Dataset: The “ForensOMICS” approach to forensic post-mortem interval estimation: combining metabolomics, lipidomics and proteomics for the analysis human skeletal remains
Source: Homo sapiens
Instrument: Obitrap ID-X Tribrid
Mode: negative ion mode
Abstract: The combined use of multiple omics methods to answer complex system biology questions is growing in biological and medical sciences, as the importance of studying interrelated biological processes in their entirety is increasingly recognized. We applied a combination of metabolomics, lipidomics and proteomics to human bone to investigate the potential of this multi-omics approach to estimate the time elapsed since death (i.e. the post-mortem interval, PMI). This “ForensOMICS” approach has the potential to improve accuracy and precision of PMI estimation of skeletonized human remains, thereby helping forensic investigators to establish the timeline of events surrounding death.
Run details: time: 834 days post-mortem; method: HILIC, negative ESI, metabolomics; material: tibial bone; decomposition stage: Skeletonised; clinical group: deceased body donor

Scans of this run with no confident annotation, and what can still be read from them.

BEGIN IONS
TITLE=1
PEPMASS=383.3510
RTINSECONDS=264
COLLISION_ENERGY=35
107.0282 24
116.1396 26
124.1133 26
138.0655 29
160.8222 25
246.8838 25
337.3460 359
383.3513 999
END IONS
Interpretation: Best ion formula, uncertain: C24H47O3-. Estimated probability 0.65.
Fragment ions: 337.3460 C23H45O-; 383.3513 C24H47O3- precursor

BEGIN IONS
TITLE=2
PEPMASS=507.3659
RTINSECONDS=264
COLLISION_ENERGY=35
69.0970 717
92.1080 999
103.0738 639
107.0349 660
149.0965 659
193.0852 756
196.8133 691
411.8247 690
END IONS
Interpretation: Composition C30H51O6-; not identified further. A better scan would help confirm this. Much of the strong signal is not assigned to this ion.

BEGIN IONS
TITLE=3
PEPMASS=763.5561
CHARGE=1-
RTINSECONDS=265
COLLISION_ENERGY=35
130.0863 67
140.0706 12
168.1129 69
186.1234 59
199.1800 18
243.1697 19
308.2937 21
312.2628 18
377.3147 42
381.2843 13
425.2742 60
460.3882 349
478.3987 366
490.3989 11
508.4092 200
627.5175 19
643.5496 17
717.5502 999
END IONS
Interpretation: Best ion formula, uncertain: C42H75N4O8-. Estimated probability 0.55.
Fragment ions: 130.0863 C6H12NO2-; 168.1129 C8H14N3O-; 186.1234 C8H16N3O2-; 425.2742 C21H37N4O5-; 460.3882 C28H50N3O2-; 478.3987 C28H52N3O3-; 717.5502 C41H73N4O6-

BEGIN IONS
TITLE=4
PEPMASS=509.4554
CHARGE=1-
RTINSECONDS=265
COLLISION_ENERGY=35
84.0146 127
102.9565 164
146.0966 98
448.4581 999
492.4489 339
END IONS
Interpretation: Composition C32H61O4-; not identified further. A better scan would help confirm this. Much of the strong signal is not assigned to this ion.

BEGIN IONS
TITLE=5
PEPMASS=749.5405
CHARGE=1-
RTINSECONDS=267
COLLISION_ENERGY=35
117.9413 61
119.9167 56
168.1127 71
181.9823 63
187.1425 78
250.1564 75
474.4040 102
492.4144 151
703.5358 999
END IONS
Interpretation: Losses from the precursor: CH2O2 to 703.5358.

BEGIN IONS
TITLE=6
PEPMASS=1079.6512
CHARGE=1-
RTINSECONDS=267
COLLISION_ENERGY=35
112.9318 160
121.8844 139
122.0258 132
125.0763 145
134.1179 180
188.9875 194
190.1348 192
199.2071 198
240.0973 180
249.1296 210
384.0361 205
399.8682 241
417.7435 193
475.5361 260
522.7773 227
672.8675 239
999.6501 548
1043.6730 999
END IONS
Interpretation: Losses from the precursor: HCl to 1043.6730.

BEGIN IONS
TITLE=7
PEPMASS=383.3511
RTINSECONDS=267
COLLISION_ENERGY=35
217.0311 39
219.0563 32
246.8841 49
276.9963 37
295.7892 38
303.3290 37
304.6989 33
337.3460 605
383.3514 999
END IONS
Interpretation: Best ion formula, uncertain: C24H47O3-. Estimated probability 0.65.
Fragment ions: 337.3460 C23H45O-; 383.3514 C24H47O3- precursor

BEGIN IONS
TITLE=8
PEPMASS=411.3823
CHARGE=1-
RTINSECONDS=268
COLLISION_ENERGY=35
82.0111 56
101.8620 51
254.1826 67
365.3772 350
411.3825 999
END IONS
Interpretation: Best ion formula, uncertain: C26H51O3-. Class: Fatty Acyls. Estimated probability 0.89.
Fragment ions: 365.3772 C25H49O-; 411.3825 C26H51O3- precursor
